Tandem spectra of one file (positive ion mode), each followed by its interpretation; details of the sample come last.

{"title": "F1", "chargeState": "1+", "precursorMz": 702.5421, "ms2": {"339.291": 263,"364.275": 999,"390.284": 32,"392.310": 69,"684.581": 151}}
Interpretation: C39H77NO7P+; most likely C39H76NO7P as [M+H]+. No structure assigned. Class: Glycerophospholipids. Confidence 0.86. Retention time: 48.8 min.
Annotated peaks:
  339.291 C21H39O3+

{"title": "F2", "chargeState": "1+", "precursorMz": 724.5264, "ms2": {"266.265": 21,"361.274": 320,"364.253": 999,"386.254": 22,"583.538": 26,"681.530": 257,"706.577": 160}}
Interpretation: Best ion formula, uncertain: C41H75NO7P+. Class: Glycerophospholipids. Confidence 0.83. Retention time: 48.8 min.
Annotated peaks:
  361.274 C23H37O3+

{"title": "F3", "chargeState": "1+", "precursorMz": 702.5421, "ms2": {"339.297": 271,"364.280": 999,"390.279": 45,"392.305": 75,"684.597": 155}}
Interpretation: Best ion formula, uncertain: C39H77NO7P+. A better scan would help confirm this. Retention time: 49.8 min.

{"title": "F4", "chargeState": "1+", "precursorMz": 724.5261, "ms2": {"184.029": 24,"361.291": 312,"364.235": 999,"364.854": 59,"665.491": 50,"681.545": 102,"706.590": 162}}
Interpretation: Best ion formula, uncertain: C41H75NO7P+. Confidence 0.72. Retention time: 47.8 min.
Annotated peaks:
  665.491 C39H70O6P+ (loss of C2H5NO)

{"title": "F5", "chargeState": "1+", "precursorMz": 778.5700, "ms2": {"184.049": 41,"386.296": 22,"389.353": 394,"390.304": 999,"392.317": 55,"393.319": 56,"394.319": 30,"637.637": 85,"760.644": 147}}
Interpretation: Composition C45H81NO7P+; not identified further. Class: Glycerophospholipids. A better scan would help confirm this. Confidence 0.93. Retention time: 47.1 min.
Annotated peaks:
  392.317 C24H42NO3+

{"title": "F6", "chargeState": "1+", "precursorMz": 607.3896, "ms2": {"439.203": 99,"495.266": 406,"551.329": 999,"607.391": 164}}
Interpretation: C38H56O4P+; most likely C38H55O4P as [M+H]+. No structure assigned. Confidence 0.86. Retention time: 49.7 min.
Possible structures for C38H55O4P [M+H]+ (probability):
  CC(C)(C)c1ccc(OP(=O)(Oc2ccc(C(C)(C)C)cc2C(C)(C)C)Oc2ccc(C(C)(C)C)cc2C(C)(C)C)cc1 (in silico), p=0.17
  (2-tert-butylphenyl) bis(2,4-ditert-butylphenyl) phosphate, CC(C)(C)c1ccc(OP(=O)(Oc2ccccc2C(C)(C)C)Oc2ccc(C(C)(C)C)cc2C(C)(C)C)c(C(C)(C)C)c1, p=0.03
  other, p=0.80
Annotated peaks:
  607.391 precursor
  551.329 C34H48O4P+ (loss of C4H8)
  495.266 C30H40O4P+
  439.203 C26H32O4P+

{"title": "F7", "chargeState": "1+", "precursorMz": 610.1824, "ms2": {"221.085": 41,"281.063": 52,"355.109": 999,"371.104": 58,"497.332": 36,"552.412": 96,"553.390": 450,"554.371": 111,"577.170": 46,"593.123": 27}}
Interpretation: Reads as siloxane background ion. A better scan would help confirm this. Confidence 0.93. Retention time: 47.1 min.

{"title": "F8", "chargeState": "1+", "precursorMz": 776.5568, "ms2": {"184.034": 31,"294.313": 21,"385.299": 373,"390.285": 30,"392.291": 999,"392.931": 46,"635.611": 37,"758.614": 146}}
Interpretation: Best ion formula, uncertain: C45H79NO7P+. Class: Glycerophospholipids. Confidence 0.81. Retention time: 48.4 min.
Annotated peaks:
  392.291 C20H43NO4P+
  385.299 C25H39NO2+•

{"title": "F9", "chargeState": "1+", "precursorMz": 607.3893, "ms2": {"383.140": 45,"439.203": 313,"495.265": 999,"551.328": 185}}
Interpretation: C38H56O4P+; most likely C38H55O4P as [M+H]+. No structure assigned. Class: Organic phosphoric acids and derivatives. Confidence 0.88. Retention time: 47.0 min.
Possible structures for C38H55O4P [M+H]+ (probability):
  CC(C)(C)c1ccc(OP(=O)(Oc2ccc(C(C)(C)C)cc2C(C)(C)C)Oc2ccc(C(C)(C)C)cc2C(C)(C)C)cc1 (in silico), p=0.16
  (2-tert-butylphenyl) bis(2,4-ditert-butylphenyl) phosphate, CC(C)(C)c1ccc(OP(=O)(Oc2ccccc2C(C)(C)C)Oc2ccc(C(C)(C)C)cc2C(C)(C)C)c(C(C)(C)C)c1, p=0.04
  other, p=0.80
Annotated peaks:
  551.328 C34H48O4P+ (loss of C4H8)
  495.265 C30H40O4P+
  439.203 C26H32O4P+
  383.140 C22H24O4P+

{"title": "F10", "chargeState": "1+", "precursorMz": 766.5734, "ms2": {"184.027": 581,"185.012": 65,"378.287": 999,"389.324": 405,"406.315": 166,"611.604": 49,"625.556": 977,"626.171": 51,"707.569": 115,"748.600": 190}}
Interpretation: Best ion formula, uncertain: C44H81NO7P+. A better scan would help confirm this. Retention time: 49.8 min.

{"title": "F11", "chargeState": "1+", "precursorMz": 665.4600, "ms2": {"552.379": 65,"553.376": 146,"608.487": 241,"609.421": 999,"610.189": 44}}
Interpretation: Tentatively Tris(2,4-di-tert-butylphenyl)phosphate, CC(C)(C)c1ccc(OP(=O)(Oc2ccc(C(C)(C)C)cc2C(C)(C)C)Oc2ccc(C(C)(C)C)cc2C(C)(C)C)c(C(C)(C)C)c1 (C42H63O4P, [M+H]+). The selected precursor is its M+2 isotope peak. Confidence 0.58. Retention time: 48.0 min.

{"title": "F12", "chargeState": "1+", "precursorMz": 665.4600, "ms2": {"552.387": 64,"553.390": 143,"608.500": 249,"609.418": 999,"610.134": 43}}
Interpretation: Best ion formula, uncertain: C42H64O4P+. The selected precursor is its M+2 isotope peak. Retention time: 47.0 min.

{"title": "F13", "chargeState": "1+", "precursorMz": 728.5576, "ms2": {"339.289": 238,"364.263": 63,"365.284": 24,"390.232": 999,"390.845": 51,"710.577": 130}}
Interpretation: Best ion formula, uncertain: C41H79NO7P+. Class: Glycerophospholipids. A better scan would help confirm this. Confidence 0.84. Retention time: 48.9 min.
Annotated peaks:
  364.263 C25H34NO+
  339.289 C21H39O3+

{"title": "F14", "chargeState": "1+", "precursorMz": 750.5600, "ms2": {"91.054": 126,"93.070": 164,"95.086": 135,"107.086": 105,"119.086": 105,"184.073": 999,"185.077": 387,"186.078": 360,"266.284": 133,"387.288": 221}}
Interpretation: Low-mass fragments fit 119.086 C9H11+, 107.086 C8H11+, 95.086 C7H11+, 93.070 C7H9+, 91.054 C7H7+. Retention time: 48.3 min.

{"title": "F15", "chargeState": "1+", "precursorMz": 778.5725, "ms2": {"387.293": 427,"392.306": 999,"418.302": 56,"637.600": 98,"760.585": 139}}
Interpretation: Best ion formula, uncertain: C45H81NO7P+. Confidence 0.64. Retention time: 49.1 min.
Annotated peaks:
  387.293 C28H37N+•

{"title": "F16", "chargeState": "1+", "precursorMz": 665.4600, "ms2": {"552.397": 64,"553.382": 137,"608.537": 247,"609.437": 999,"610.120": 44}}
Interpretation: Best ion formula, uncertain: C42H64O4P+. The selected precursor is its M+2 isotope peak. Retention time: 49.1 min.

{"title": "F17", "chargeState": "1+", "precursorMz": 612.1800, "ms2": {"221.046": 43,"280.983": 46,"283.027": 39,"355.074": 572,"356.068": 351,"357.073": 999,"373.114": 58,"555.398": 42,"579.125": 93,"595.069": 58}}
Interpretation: Reads as siloxane background ion. A better scan would help confirm this. Confidence 0.93. Retention time: 47.3 min.

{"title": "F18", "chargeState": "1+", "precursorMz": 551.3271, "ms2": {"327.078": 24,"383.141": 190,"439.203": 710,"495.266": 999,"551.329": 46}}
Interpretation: Tentatively bis(2,4-ditert-butylphenyl) phenyl phosphate, CC(C)(C)c1ccc(OP(=O)(Oc2ccccc2)Oc2ccc(C(C)(C)C)cc2C(C)(C)C)c(C(C)(C)C)c1 or a related isomer (C34H47O4P, [M+H]+). Class: Organic phosphoric acids and derivatives. Confidence 0.52. Retention time: 47.1 min.
Possible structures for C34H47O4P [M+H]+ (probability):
  bis(2,4-ditert-butylphenyl) phenyl phosphate, CC(C)(C)c1ccc(OP(=O)(Oc2ccccc2)Oc2ccc(C(C)(C)C)cc2C(C)(C)C)c(C(C)(C)C)c1, p=0.34
  other, p=0.66
Annotated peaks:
  551.329 precursor
  495.266 C30H40O4P+ (loss of C4H8)
  439.203 C26H32O4P+
  383.141 C22H24O4P+

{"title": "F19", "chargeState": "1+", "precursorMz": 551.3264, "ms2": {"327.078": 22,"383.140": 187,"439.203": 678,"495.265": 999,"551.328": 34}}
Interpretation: C34H48O4P+; most likely C34H47O4P as [M+H]+. No structure assigned. Confidence 0.75. Retention time: 48.2 min.
Possible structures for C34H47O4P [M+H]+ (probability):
  bis(2,4-ditert-butylphenyl) phenyl phosphate, CC(C)(C)c1ccc(OP(=O)(Oc2ccccc2)Oc2ccc(C(C)(C)C)cc2C(C)(C)C)c(C(C)(C)C)c1, p=0.14
  CC(C)(C)c1ccc(OP(=O)(Oc2ccc(C(C)(C)C)cc2)Oc2ccc(C(C)(C)C)cc2C(C)(C)C)cc1 (in silico), p=0.03
  other, p=0.83
Annotated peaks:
  551.328 precursor
  495.265 C30H40O4P+ (loss of C4H8)
  439.203 C26H32O4P+
  383.140 C22H24O4P+

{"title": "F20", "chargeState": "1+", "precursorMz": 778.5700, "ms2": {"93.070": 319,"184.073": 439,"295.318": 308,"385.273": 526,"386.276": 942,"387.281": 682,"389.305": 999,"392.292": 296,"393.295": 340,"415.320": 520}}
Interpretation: Low-mass fragments fit 93.070 C7H9+. Retention time: 48.1 min.

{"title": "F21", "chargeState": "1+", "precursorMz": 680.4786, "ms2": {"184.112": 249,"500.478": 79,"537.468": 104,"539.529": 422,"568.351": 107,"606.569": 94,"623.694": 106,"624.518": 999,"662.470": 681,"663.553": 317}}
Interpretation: Best ion formula, uncertain: C42H67NO4P+. Another ion of the same compound would help confirm this. Some main peaks are unassigned, so the spectrum may be mixed. Retention time: 49.0 min.

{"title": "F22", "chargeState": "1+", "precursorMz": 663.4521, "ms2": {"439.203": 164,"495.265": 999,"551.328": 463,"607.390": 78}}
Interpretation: [M+H]+ of C42H63O4P; probably Tris(2,4-di-tert-butylphenyl)phosphate, CC(C)(C)c1ccc(OP(=O)(Oc2ccc(C(C)(C)C)cc2C(C)(C)C)Oc2ccc(C(C)(C)C)cc2C(C)(C)C)c(C(C)(C)C)c1 or a near isomer. Class: Organic phosphoric acids and derivatives. Confidence 0.75. Retention time: 48.9 min.
Possible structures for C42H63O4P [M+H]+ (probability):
  Tris(2,4-di-tert-butylphenyl)phosphate, CC(C)(C)c1ccc(OP(=O)(Oc2ccc(C(C)(C)C)cc2C(C)(C)C)Oc2ccc(C(C)(C)C)cc2C(C)(C)C)c(C(C)(C)C)c1, p=0.40
  tris(3,5-ditert-butylphenyl) phosphate, CC(C)(C)c1cc(OP(=O)(Oc2cc(C(C)(C)C)cc(C(C)(C)C)c2)Oc2cc(C(C)(C)C)cc(C(C)(C)C)c2)cc(C(C)(C)C)c1, p=0.04
  other, p=0.56
Annotated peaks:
  607.390 C38H56O4P+ (loss of C4H8)
  551.328 C34H48O4P+
  495.265 C30H40O4P+
  439.203 C26H32O4P+

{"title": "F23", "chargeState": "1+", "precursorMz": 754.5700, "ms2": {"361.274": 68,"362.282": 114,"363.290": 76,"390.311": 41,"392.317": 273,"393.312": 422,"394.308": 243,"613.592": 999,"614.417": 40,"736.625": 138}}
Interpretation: Candidate ion formulas, none certain: C41H82NNaO7P+ (score 0.53, explains 87%). The first would be C41H82NO7P as [M+Na]+. If C41H82NNaO7P+: peaks explained: 363.290 C23H39O3+, 361.274 C23H37O3+. Retention time: 49.7 min.

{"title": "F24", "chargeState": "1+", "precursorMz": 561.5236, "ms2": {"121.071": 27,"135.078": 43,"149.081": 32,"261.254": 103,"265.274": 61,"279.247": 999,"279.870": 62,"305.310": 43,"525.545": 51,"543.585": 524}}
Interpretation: Best ion formula, uncertain: C37H69O3+. A better scan would help confirm this. Some main peaks are unassigned, so the spectrum may be mixed. Retention time: 48.4 min.

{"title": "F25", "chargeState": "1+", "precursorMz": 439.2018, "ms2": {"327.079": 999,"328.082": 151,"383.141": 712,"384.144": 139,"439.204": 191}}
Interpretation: C26H32O4P+; most likely C26H31O4P as [M+H]+. No structure assigned. Confidence 0.78. Retention time: 47.4 min.
Possible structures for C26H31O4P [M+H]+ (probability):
  bis(4-tert-butylphenyl) phenyl phosphate, CC(C)(C)c1ccc(OP(=O)(Oc2ccccc2)Oc2ccc(C(C)(C)C)cc2)cc1, p=0.30
  bis(2-tert-butylphenyl) phenyl phosphate, CC(C)(C)c1ccccc1OP(=O)(Oc1ccccc1)Oc1ccccc1C(C)(C)C, p=0.12
  (2,4-ditert-butylphenyl) diphenyl phosphate, CC(C)(C)c1ccc(OP(=O)(Oc2ccccc2)Oc2ccccc2)c(C(C)(C)C)c1, p=0.03
  other, p=0.55
Annotated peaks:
  439.204 precursor
  383.141 C22H24O4P+ (loss of C4H8)
  327.079 C18H16O4P+

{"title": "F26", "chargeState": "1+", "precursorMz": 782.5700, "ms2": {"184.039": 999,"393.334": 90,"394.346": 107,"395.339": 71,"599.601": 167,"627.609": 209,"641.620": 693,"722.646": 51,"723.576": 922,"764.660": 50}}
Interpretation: A weak lead: PC 36:4, C44H80NO8P, [M+H]+. Retention time: 49.3 min.

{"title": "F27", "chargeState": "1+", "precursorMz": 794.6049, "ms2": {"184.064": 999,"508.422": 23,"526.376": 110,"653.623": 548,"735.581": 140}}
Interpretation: Probably PC 38:3, C46H86NO8P, as [M+H-H2O]+. Confidence 0.81. Retention time: 47.8 min.
Annotated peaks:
  653.623 C45H81O2+
  526.376 C30H55O5P+•

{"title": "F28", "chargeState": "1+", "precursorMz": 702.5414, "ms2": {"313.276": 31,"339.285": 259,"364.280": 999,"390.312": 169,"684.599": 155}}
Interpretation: Best ion formula, uncertain: C39H77NO7P+. Retention time: 47.7 min.

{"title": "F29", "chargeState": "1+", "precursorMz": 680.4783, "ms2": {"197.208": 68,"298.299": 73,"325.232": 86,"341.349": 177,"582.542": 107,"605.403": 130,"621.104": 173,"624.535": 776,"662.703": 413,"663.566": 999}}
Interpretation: Best ion formula, uncertain: C42H67NO4P+. Another ion of the same compound would help confirm this. Some main peaks are unassigned, so the spectrum may be mixed. Retention time: 47.9 min.

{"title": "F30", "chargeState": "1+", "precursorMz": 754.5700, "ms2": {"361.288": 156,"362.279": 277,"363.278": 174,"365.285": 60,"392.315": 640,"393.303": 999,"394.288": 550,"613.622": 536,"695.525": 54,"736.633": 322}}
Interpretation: Best ion formula, uncertain: C43H81NO7P+. A better scan would help confirm this. Confidence 0.67. Retention time: 48.6 min.
Annotated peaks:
  393.303 C27H39NO+•
  392.315 C24H42NO3+
  365.285 C26H37O+
  363.278 C22H37NO3+•
  362.279 C23H38O3+•

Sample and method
Sample origin: Homo sapiens
Acquired on: LTQ Orbitrap Velos
Study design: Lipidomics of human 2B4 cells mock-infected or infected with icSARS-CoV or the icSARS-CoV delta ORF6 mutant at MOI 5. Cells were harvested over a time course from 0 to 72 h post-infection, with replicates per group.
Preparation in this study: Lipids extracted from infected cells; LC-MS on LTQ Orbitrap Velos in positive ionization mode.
Sample metadata: treatment: icSARS-CoV delta ORF6 mutant infection; material: cells; time: 0 h post-infection; strain: 2B4; method: lipidomics, positive ionization, LTQ Orbitrap Velos; dose: MOI 5
Data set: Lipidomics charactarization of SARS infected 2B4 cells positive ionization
